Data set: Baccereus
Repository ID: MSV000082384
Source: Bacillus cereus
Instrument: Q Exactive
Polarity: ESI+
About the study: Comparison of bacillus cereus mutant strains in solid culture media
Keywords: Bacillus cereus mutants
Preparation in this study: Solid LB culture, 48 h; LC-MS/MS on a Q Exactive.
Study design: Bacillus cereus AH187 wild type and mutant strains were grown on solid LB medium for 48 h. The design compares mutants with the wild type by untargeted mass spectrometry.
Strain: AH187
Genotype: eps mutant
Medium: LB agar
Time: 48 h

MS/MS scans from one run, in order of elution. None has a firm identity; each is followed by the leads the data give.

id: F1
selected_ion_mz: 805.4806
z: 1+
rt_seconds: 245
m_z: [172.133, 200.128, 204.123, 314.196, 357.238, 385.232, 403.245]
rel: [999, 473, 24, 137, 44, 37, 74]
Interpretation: Tentative composition C38H69N4O14+.
Annotated peaks: 172.133 = C9H18NO2+; 200.128 = C10H18NO3+; 314.196 = C16H28NO5+; 357.238 = C18H33N2O5+; 403.245 = C19H35N2O7+
Possible structures for C19H34N2O7 [2M+H]+ (probability): CC(C)CC(OC(=O)C(NC(=O)C(O)C(C)C)C(C)C)C(=O)NC(C)C(=O)O 0.19; something else 0.81

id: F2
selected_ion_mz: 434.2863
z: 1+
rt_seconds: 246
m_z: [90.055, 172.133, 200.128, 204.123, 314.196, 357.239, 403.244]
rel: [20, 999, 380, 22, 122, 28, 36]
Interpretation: Ion C20H40N3O7+, likely [M+NH4]+ of C20H36N2O7; structure open.
Annotated peaks: 172.133 = C9H18NO2+; 200.128 = C10H18NO3+; 314.196 = C16H28NO5+ (C4H12N2O2 lost)

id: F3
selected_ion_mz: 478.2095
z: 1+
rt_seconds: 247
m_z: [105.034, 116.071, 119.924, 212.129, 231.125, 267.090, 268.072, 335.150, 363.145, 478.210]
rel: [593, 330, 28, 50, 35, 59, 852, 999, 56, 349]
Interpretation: Tentative composition C25H28N5O5+. Likely class: Carboxylic acids and derivatives.
Annotated peaks: 105.034 = C7H5O+; 116.071 = C5H10NO2+; 212.129 = C11H18NO3+; 268.072 = C14H10N3O3+; 335.150 = C19H19N4O2+ (C6H9NO3 lost); 363.145 = C20H19N4O3+ (C5H9NO2 lost); 478.210 = C25H28N5O5+ (precursor)

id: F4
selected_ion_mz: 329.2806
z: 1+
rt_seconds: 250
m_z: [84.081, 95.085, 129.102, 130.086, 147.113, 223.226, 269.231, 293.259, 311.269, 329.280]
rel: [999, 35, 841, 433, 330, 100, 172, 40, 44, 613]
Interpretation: Tentatively Lauroyl Lysine, CCCCCCCCCCCC(=O)NCCCCC(N)C(=O)O or a related isomer (C18H36N2O3, [M+H]+). Likely class: Carboxylic acids and derivatives.
Annotated peaks: 84.081 = C5H10N+; 129.102 = C6H13N2O+; 130.086 = C6H12NO2+ (C12H25NO lost); 147.113 = C6H15N2O2+ (C12H22O lost); 311.269 = C18H35N2O2+ (H2O lost); 329.280 = C18H37N2O3+ (precursor)
Possible structures for C18H36N2O3 [M+H]+ (probability): Lauroyl Lysine, CCCCCCCCCCCC(=O)NCCCCC(N)C(=O)O 0.61; Lys-C12:0, CCCCCCCCCCCC(=O)NC(CCCCN)C(=O)O 0.10; something else 0.29

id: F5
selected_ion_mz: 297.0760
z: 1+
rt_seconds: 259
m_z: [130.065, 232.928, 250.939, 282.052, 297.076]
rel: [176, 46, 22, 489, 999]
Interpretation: Tentative composition C17H13O5+.
Annotated peaks: 282.052 = C16H10O5+•; 297.076 = C17H13O5+ (precursor)

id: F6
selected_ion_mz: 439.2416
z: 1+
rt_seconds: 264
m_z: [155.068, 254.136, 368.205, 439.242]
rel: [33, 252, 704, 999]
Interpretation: Ion C20H36N2NaO7+, likely [M+Na]+ of C20H36N2O7; structure open.
Annotated peaks: 155.068 = C6H12NaO3+; 254.136 = C11H21NNaO4+ (C9H15NO3 lost); 368.205 = C17H31NNaO6+ (C3H5NO lost); 439.242 = C20H36N2NaO7+ (precursor)

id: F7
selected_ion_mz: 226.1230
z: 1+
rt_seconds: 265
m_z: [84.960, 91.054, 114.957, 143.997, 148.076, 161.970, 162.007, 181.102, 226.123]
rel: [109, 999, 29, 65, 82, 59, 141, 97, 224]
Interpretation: Tentative composition C15H16NO+.
Annotated peaks: 91.054 = C7H7+ (C8H9NO lost); 148.076 = C9H10NO+ (C6H6 lost); 181.102 = C14H13+ (CH3NO lost); 226.123 = C15H16NO+ (precursor)

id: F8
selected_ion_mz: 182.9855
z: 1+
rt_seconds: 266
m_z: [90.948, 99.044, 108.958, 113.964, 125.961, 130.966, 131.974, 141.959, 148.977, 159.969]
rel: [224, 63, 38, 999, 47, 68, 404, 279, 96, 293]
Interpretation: Reads as inorganic or metal-containing ion.

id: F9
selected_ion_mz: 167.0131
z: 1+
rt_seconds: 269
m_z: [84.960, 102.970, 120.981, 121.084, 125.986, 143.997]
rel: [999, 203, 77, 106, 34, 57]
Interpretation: Reads as inorganic or metal-containing ion.

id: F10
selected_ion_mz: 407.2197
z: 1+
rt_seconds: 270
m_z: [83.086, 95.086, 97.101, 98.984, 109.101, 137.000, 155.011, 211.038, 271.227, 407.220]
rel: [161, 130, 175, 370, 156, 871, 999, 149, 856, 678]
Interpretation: A weak lead: LPG 13:0, C19H39O9P, [M+H-2H2O]+.
Annotated peaks: 83.086 = C6H11+; 95.086 = C7H11+; 97.101 = C7H13+; 98.984 = H4O4P+; 109.101 = C8H13+; 137.000 = C3H6O4P+; 155.011 = C3H8O5P+; 271.227 = C16H31O3+ (C3H5O4P lost); 407.220 = C19H36O7P+ (precursor)

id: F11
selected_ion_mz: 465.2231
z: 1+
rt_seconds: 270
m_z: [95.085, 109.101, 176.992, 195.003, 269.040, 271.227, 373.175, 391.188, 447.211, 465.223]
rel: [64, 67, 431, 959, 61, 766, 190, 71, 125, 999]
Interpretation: Ion C19H39NaO9P+, likely [M+Na]+ of C19H39O9P; structure open. Likely class: Glycerophospholipids.
Annotated peaks: 95.085 = C7H11+; 109.101 = C8H13+; 176.992 = C3H7NaO5P+; 195.003 = C3H9NaO6P+; 269.040 = C6H15NaO8P+ (C13H24O lost); 271.227 = C16H31O3+ (C3H8NaO6P lost); 373.175 = C16H31NaO6P+ (C3H8O3 lost); 391.188 = C18H32O7P+ (CH7NaO2 lost); 447.211 = C19H37NaO8P+ (H2O lost); 465.223 = C19H39NaO9P+ (precursor)

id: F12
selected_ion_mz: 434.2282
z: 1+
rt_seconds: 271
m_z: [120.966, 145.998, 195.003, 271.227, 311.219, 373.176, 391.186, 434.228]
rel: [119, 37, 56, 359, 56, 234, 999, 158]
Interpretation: Probably LPE 13:0, C18H38NO7P, as [M+Na]+.
Annotated peaks: 195.003 = C3H9NaO6P+; 271.227 = C16H31O3+ (C2H7NNaO4P lost); 311.219 = C16H32NaO4+ (C2H6NO3P lost); 373.176 = C16H31NaO6P+ (C2H7NO lost); 391.186 = C16H33NaO7P+ (C2H5N lost); 434.228 = C18H38NNaO7P+ (precursor)

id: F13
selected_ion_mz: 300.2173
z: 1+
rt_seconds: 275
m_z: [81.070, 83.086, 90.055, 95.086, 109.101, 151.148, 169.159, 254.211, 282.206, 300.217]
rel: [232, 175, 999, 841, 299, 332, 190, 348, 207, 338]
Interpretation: A weak lead: FA 13:1;O amide of alanine, C16H29NO4, [M+H]+.
Annotated peaks: 81.070 = C6H9+; 83.086 = C6H11+; 90.055 = C3H8NO2+; 95.086 = C7H11+; 109.101 = C8H13+ (C8H17NO4 lost); 151.148 = C11H19+ (C5H11NO4 lost); 169.159 = C11H21O+ (C5H9NO3 lost); 254.211 = C15H28NO2+ (CH2O2 lost); 282.206 = C16H28NO3+ (H2O lost); 300.217 = C16H30NO4+ (precursor)

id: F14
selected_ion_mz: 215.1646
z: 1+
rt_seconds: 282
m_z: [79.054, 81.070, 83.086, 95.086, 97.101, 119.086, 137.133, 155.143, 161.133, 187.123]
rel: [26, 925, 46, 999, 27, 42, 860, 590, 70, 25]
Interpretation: Ion C12H23O3+, likely [M+H]+ of C12H22O3; structure open.
Annotated peaks: 81.070 = C6H9+ (C6H14O3 lost); 83.086 = C6H11+ (C6H12O3 lost); 95.086 = C7H11+ (C5H12O3 lost); 119.086 = C9H11+ (C3H12O3 lost); 137.133 = C10H17+ (C2H6O3 lost); 155.143 = C10H19O+ (C2H4O2 lost); 161.133 = C12H17+ (3 H2O lost)

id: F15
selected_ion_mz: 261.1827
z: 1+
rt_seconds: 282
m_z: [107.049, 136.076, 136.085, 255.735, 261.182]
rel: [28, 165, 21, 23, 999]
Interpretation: The ion is C15H26NaO2+. This ion alone may not settle the call.

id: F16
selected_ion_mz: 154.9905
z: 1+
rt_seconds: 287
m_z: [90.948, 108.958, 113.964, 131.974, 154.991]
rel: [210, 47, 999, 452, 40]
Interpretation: Reads as inorganic or metal-containing ion.

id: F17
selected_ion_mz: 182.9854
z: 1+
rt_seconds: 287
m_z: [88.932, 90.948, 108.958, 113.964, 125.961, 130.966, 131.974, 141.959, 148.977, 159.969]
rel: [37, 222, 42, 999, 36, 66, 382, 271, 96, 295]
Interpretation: Reads as inorganic or metal-containing ion.

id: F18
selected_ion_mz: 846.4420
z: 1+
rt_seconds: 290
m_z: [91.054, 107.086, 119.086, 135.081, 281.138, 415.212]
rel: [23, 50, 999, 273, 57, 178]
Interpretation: By mass alone: 119.086 C9H11+, 107.086 C8H11+.

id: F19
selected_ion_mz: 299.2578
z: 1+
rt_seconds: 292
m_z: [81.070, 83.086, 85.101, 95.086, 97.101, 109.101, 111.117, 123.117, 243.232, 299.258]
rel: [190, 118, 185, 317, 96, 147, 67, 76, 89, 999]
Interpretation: A weak lead: MG 15:0, C18H36O4, [M+H-H2O]+.
Annotated peaks: 81.070 = C6H9+; 83.086 = C6H11+; 85.101 = C6H13+; 95.086 = C7H11+; 97.101 = C7H13+; 109.101 = C8H13+ (C10H22O3 lost); 111.117 = C8H15+ (C10H20O3 lost); 123.117 = C9H15+ (C9H20O3 lost); 243.232 = C15H31O2+ (C3H4O lost); 299.258 = C18H35O3+ (precursor)

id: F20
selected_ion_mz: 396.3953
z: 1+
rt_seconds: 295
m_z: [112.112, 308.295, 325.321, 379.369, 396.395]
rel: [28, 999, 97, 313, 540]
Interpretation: Ion C24H50N3O+, likely [M+H]+ of C24H49N3O; structure open. Likely class: Carboximidic acids and derivatives.
Annotated peaks: 308.295 = C20H38NO+ (C4H12N2 lost); 325.321 = C20H41N2O+ (C4H9N lost); 379.369 = C24H47N2O+ (NH3 lost); 396.395 = C24H50N3O+ (precursor)

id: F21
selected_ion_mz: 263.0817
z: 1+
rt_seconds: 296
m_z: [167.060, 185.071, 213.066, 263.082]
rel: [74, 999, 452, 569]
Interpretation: The ion is C16H11N2O2+.

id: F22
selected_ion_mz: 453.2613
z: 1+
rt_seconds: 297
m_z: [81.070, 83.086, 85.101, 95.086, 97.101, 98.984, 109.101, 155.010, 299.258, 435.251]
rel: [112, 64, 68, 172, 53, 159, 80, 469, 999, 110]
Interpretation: Tentative composition C21H42O8P+. Likely class: Glycerophospholipids.
Annotated peaks: 81.070 = C6H9+; 83.086 = C6H11+; 85.101 = C6H13+; 95.086 = C7H11+; 97.101 = C7H13+; 98.984 = H4O4P+; 109.101 = C8H13+; 155.010 = C3H8O5P+; 299.258 = C18H35O3+ (C3H7O5P lost); 435.251 = C21H40O7P+ (H2O lost)

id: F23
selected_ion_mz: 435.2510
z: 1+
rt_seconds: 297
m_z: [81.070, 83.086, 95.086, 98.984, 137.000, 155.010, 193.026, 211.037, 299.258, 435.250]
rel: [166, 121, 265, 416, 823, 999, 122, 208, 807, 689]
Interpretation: A weak lead: LPG 15:0, C21H43O9P, [M+H-2H2O]+.
Annotated peaks: 81.070 = C6H9+; 83.086 = C6H11+; 95.086 = C7H11+; 98.984 = H4O4P+; 137.000 = C3H6O4P+; 155.010 = C3H8O5P+; 193.026 = C6H10O5P+; 211.037 = C6H12O6P+; 299.258 = C18H35O3+ (C3H5O4P lost); 435.250 = C21H40O7P+ (precursor)

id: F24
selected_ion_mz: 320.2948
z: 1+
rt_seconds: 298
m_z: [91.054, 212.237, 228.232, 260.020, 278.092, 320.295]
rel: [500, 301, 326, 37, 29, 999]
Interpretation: Ion C21H38NO+, likely [M]+ of C21H38NO; structure open. Likely class: Benzene and substituted derivatives.
Annotated peaks: 91.054 = C7H7+; 212.237 = C14H30N+ (C7H8O lost); 228.232 = C14H30NO+ (C7H8 lost); 320.295 = C21H38NO+ (precursor)
Possible structures for C21H38NO [M]+ (probability): benzyl-(12-hydroxydodecyl)-dimethylazanium, C[N+](C)(CCCCCCCCCCCCO)Cc1ccccc1 0.30; benzyl-(2-hydroxydodecyl)-dimethylazanium, CCCCCCCCCCC(O)C[N+](C)(C)Cc1ccccc1 0.12; benzyl-(11-hydroxydodecyl)-dimethylazanium, CC(O)CCCCCCCCCC[N+](C)(C)Cc1ccccc1 0.10; something else 0.48

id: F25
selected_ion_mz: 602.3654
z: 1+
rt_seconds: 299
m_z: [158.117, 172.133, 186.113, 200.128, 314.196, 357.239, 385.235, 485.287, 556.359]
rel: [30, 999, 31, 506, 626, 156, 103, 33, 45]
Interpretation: Tentative composition C29H52N3O10+.
Annotated peaks: 172.133 = C9H18NO2+; 200.128 = C10H18NO3+; 314.196 = C16H28NO5+; 357.239 = C18H33N2O5+; 385.235 = C19H33N2O6+; 556.359 = C28H50N3O8+ (CH2O2 lost)

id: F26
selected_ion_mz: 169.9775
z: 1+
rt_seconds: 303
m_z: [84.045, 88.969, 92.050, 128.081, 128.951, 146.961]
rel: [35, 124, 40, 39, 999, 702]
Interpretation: Reads as inorganic or metal-containing ion.

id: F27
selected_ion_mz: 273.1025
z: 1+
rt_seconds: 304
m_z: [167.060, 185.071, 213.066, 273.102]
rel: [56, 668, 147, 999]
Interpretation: Likely phenyl(9H-pyrido[3,4-b]indol-1-yl)methanone, O=C(c1ccccc1)c1nccc2c1[nH]c1ccccc12 (C18H12N2O, [M+H]+).
Annotated peaks: 167.060 = C11H7N2+ (piece *c1nccc2c1[nH]c1ccccc12); 185.071 = C11H9N2O+ (C7H4 lost); 273.102 = C18H13N2O+ (precursor)
Possible structures for C18H12N2O [M+H]+ (probability): phenyl(9H-pyrido[3,4-b]indol-1-yl)methanone, O=C(c1ccccc1)c1nccc2c1[nH]c1ccccc12 0.70; something else 0.30

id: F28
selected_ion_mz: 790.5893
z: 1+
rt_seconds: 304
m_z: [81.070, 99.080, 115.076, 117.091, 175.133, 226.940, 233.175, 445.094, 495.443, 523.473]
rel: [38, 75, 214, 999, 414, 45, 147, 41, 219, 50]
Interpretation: Likely CC(O)COC(C)COC(C)COC(C)COC(C)COC(C)COC(C)COC(C)COC(C)COC(C)COC(C)COC(C)COC(C)CO (C39H80O14, [M+NH4]+). Likely class: Organooxygen compounds.
Annotated peaks: 99.080 = C6H11O+; 115.076 = C6H11O2+; 117.091 = C6H13O2+; 175.133 = C9H19O3+; 233.175 = C12H25O4+
Possible structures for C39H80O14 [M+NH4]+ (probability): CC(O)COC(C)COC(C)COC(C)COC(C)COC(C)COC(C)COC(C)COC(C)COC(C)COC(C)COC(C)COC(C)CO 0.74; something else 0.26

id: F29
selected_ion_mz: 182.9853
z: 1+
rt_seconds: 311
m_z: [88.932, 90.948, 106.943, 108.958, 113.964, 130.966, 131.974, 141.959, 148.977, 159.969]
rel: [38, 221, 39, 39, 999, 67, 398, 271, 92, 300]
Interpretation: Reads as inorganic or metal-containing ion.

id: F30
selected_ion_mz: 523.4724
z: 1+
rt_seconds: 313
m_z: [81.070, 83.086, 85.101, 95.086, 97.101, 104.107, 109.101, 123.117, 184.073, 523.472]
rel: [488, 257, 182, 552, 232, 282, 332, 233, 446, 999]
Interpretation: By mass alone: 123.117 C9H15+, 109.101 C8H13+, 104.107 C5H14NO+, 97.101 C7H13+, 95.086 C7H11+, 85.101 C6H13+, 83.086 C6H11+, 81.070 C6H9+.
